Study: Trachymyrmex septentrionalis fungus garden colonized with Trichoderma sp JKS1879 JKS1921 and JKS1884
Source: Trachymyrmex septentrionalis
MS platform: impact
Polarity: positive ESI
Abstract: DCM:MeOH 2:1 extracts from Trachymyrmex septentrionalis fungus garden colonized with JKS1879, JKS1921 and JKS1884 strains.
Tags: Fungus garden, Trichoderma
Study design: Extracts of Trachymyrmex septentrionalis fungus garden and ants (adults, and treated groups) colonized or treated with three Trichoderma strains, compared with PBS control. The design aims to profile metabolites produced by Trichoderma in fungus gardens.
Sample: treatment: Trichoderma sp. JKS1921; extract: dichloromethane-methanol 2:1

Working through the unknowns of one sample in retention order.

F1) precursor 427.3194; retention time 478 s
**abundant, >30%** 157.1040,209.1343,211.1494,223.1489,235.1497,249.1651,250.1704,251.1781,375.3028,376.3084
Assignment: The ion is C28H43O3+. A better scan would help confirm this.

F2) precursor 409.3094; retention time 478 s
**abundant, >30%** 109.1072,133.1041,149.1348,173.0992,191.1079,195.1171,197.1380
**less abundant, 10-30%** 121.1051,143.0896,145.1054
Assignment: Best ion formula, uncertain: C28H41O2+. Some main peaks are unassigned, so the spectrum may be mixed.

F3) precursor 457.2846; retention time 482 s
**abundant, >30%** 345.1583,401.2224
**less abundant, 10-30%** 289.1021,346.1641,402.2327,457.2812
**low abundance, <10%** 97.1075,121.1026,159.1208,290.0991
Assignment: Best ion formula, uncertain: C28H42O3P+. A better scan would help confirm this.

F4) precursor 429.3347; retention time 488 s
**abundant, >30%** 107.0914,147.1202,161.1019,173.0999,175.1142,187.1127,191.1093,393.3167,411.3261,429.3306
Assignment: Losses from the precursor: H2O to 411.3261, 2 H2O to 393.3167.

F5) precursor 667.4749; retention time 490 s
**abundant, >30%** 505.3851 [C29H54NaO5+ (loss of C7H14O4)],507.3647 [C28H52NaO6+ (loss of C8H16O3)],521.3813 [C29H54NaO6+ (loss of C7H14O3)],633.4703,667.4761 [C36H68NaO9+ (precursor)]
**less abundant, 10-30%** 213.0744 [C8H14NaO5+],395.2766 [C21H40NaO5+],508.3693,522.3855,634.4730
Assignment: Ion C36H68NaO9+, likely [M+Na]+ of C36H68O9; structure open.

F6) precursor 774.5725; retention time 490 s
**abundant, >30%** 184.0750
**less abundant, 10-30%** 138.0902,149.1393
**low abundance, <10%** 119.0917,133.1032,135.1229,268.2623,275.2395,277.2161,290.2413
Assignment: Fragments with one fitting formula: 149.1393 C5H17N4O+, 133.1032 C10H13+.

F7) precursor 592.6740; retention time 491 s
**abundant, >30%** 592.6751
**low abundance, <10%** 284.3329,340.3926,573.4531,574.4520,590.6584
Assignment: The ion is C41H86N+.

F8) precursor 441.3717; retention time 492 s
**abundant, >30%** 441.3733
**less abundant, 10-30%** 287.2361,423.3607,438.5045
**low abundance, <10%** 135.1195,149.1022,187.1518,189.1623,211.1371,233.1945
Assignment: The ion is C30H49O2+.

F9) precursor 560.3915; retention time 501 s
**abundant, >30%** 560.3908 [C31H55NNaO6+ (precursor)]
**less abundant, 10-30%** 190.1235 [C12H16NO+],236.1282,254.1385,388.2429,448.2666 [C23H39NNaO6+ (loss of C8H16)],500.3712 [C29H51NNaO4+ (loss of C2H4O2)]
**low abundance, <10%** 208.1339 [C12H18NO2+],449.2669,501.3768
Assignment: Ion C31H55NNaO6+, likely [M+Na]+ of C31H55NO6; structure open.

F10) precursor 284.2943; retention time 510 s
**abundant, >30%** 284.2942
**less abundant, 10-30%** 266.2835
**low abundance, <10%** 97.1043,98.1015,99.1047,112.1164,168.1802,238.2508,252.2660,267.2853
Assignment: The ion is C18H38NO+. A better scan would help confirm this.

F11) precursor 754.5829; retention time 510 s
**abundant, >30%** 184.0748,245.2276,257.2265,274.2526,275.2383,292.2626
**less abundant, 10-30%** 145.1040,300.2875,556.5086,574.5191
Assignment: Not annotated.

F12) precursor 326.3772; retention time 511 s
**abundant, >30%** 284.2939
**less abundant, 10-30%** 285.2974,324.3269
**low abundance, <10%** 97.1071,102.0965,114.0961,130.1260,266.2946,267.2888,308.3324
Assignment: Best ion formula, uncertain: C22H48N+. A better scan would help confirm this.

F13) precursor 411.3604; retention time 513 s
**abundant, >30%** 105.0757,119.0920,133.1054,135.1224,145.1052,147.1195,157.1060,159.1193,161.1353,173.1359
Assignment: Best ion formula, uncertain: C29H47O+. Another ion of the same compound would help confirm this. Some main peaks are unassigned, so the spectrum may be mixed.

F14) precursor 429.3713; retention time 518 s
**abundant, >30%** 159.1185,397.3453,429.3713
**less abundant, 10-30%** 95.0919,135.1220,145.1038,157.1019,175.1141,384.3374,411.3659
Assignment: Ion C29H49O2+, likely [M+H]+ of C29H48O2; structure open.

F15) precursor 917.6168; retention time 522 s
**abundant, >30%** 415.1744,471.2371,527.2997 [C31H43O7+]
**less abundant, 10-30%** 416.1774,472.2396,528.3029,563.2269 [C32H35O9+],581.2379 [C32H37O10+],619.2886 [C36H43O9+],675.3531 [C40H51O9+]
Assignment: Tentatively CC(C)(C)c1cc(CCC(=O)OCC(CO)(COC(=O)CCc2cc(C(C)(C)C)c(O)c(C(C)(C)C)c2)COC(=O)CCc2cc(C(C)(C)C)c(O)c(C(C)(C)C)c2)cc(C(C)(C)C)c1O (C56H84O10, [M+H]+). A better scan would help confirm this.
Candidates for C56H84O10 [M+H]+, with the chance of each: CC(C)(C)c1cc(CCC(=O)OCC(CO)(COC(=O)CCc2cc(C(C)(C)C)c(O)c(C(C)(C)C)c2)COC(=O)CCc2cc(C(C)(C)C)c(O)c(C(C)(C)C)c2)cc(C(C)(C)C)c1O, p=0.65 | not listed, p=0.35

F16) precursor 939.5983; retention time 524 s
**abundant, >30%** 939.6011 [C56H84NaO10+ (precursor)]
**less abundant, 10-30%** 340.3949,935.6649
**low abundance, <10%** 227.1664 [C13H23O3+],275.2068,277.2183 [C18H29O2+],383.2477 [C21H35O6+],528.3136 [C31H44O7+•],936.6824,937.5787
Assignment: Best ion formula, uncertain: C56H84NaO10+. Another ion of the same compound would help confirm this.

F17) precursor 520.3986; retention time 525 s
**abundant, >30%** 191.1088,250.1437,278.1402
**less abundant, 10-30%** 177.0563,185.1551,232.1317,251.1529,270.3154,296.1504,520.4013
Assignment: Tentative formulas, best first: C31H54NO5+ (80% of fragment height). Under C31H54NO5+: assigned ions: 296.1504 C15H22NO5+, 278.1402 C15H20NO4+, 270.3154 C18H40N+, 250.1437 C14H20NO3+, 191.1088 C12H15O2+, 185.1551 C11H21O2+, 177.0563 C10H9O3+.

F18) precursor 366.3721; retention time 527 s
**abundant, >30%** 284.2946 [C18H38NO+ (loss of C6H10)]
**less abundant, 10-30%** 184.0760,285.2970,326.3423 [C21H44NO+ (loss of C3H4)],366.3705
**low abundance, <10%** 102.0971,116.1137,208.2046,282.3152,327.3453
Assignment: Tentatively N-cyclohexyloctadecanamide, CCCCCCCCCCCCCCCCCC(=O)NC1CCCCC1 or a related isomer (C24H47NO, [M+H]+).
Candidates for C24H47NO [M+H]+, with the chance of each: N-cyclohexyloctadecanamide, CCCCCCCCCCCCCCCCCC(=O)NC1CCCCC1, p=0.61 | not listed, p=0.39

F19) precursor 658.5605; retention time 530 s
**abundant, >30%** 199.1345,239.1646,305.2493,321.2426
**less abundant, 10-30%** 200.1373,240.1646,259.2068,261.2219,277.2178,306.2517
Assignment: Not annotated.

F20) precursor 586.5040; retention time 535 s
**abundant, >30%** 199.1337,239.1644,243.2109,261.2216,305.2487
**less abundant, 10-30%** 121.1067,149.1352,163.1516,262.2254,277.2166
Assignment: Tentative formulas, best first: C34H68NO6+ (60% of fragment height). If right, neutral C34H64O6, [M+NH4]+. Under C34H68NO6+: peaks explained: 305.2487 C20H33O2+, 277.2166 C18H29O2+, 261.2216 C18H29O+, 243.2109 C18H27+, 239.1644 C14H23O3+, 199.1337 C11H19O3+.

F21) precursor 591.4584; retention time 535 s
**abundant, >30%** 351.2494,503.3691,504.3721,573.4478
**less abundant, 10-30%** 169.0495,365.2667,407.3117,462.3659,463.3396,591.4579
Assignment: Tentative formulas, best first: C31H63N2O8+ (85% of fragment height).

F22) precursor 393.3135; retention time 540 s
**abundant, >30%** 134.1004,268.1821 [C19H24O+•]
**less abundant, 10-30%** 157.1084,253.1607 [C18H21O+ (loss of C10H20)],267.1776 [C19H23O+ (loss of C9H18)],393.3192 [C28H41O+ (precursor)]
**low abundance, <10%** 145.1010 [C11H13+],211.1511,269.1852,323.2587
Assignment: Best ion formula, uncertain: C28H41O+.
Candidates, with the chance of each: Ergosterol peroxide, CC(C)C(C)C=CC(C)C1CCC2C1(C)CCC1C23C=CC2(CC(O)CCC12C)OO3 as [M+H-2H2O]+, p=0.25 | 3beta,5alpha-dihydroxyergosta-7,22-dien-6-one, CC(C)C(C)C=CC(C)C1CCC2C3=CC(=O)C4(O)CC(O)CCC4(C)C3CCC21C as [M+H-2H2O]+, p=0.06 | ergosta-4,6,8,22-tetraen-3-one, CC(C)C(C)C=CC(C)C1CCC2C3=C(CCC21C)C1(C)CCC(=O)C=C1C=C3 as [M+H]+, p=0.03 | not listed, p=0.66

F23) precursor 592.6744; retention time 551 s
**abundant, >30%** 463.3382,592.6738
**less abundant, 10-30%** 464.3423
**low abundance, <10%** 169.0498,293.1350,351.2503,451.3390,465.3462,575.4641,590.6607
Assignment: Best ion formula, uncertain: C41H86N+.

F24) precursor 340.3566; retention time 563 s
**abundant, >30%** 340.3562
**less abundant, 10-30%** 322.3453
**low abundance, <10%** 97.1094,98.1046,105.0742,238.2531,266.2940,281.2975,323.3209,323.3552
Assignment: The ion is C22H46NO+. A better scan would help confirm this.

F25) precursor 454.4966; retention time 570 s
**abundant, >30%** 300.3255 [C19H42NO+ (loss of C11H22)]
**less abundant, 10-30%** 301.3282,452.5183
**low abundance, <10%** 282.3161 [C19H40N+ (loss of C11H24O)]
Assignment: Best ion formula, uncertain: C30H64NO+.

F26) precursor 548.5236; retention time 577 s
**abundant, >30%** 195.1244 [C8H19O5+]
**less abundant, 10-30%** 133.0898
**low abundance, <10%** 151.0983 [C6H15O4+],177.1144,196.1268
Assignment: Ion C32H70NO5+, likely [M+NH4]+ of C32H66O5; structure open.
Candidates for C32H66O5 [M+NH4]+, with the chance of each: CCCCCCCCCCCCCCCCCCCCCCCCOCCOCCOCCOCCO (in silico), p=0.20 | not listed, p=0.80

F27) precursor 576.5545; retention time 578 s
**abundant, >30%** 195.1233 [C8H19O5+]
**less abundant, 10-30%** 133.0887,241.2177 [C15H29O2+],576.5543 [C34H74NO5+ (precursor)]
**low abundance, <10%** 107.0755,151.0985 [C6H15O4+],177.1136,196.1280,239.1539,242.2195
Assignment: Ion C34H74NO5+, likely [M+NH4]+ of C34H70O5; structure open.
Candidates for C34H70O5 [M+NH4]+, with the chance of each: CCCCCCCCCCCCCCCCCCCCCCCCCCOCCOCCOCCOCCO (in silico), p=0.15 | CCCCCCCCCCCCCOCCOCCOCCOCCOCCCCCCCCCCCCC, p=0.05 | not listed, p=0.80

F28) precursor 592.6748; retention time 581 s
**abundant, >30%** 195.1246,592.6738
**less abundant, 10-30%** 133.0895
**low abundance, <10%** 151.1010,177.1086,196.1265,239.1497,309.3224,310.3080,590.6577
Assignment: Best ion formula, uncertain: C41H86N+. A better scan would help confirm this.

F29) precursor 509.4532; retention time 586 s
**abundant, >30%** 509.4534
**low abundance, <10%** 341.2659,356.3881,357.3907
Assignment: The ion is C30H62NaO4+. Another ion of the same compound would help confirm this.

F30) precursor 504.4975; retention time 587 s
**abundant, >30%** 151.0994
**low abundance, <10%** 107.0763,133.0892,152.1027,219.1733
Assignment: The ion is C30H66NO4+.

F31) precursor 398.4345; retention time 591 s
**abundant, >30%** 310.3474 [C21H44N+ (loss of C5H12O)],311.3521,328.3574 [C21H46NO+ (loss of C5H10)],396.4514
**less abundant, 10-30%** 244.2639 [C15H34NO+ (loss of C11H22)],272.2971 [C17H38NO+ (loss of C9H18)],296.3297,329.3636,354.4024,398.4380 [C26H56NO+ (precursor)]
Assignment: Best ion formula, uncertain: C26H56NO+. A better scan would help confirm this.

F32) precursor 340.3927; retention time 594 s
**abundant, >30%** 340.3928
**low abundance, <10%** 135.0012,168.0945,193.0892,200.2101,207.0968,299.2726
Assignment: Best ion formula, uncertain: C23H50N+. A better scan would help confirm this.

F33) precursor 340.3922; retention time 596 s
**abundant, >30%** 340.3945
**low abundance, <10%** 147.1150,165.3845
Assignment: Best ion formula, uncertain: C23H50N+. A better scan would help confirm this.

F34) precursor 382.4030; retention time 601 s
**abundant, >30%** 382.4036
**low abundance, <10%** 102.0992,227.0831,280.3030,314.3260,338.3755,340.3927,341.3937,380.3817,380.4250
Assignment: Best ion formula, uncertain: C25H52NO+.
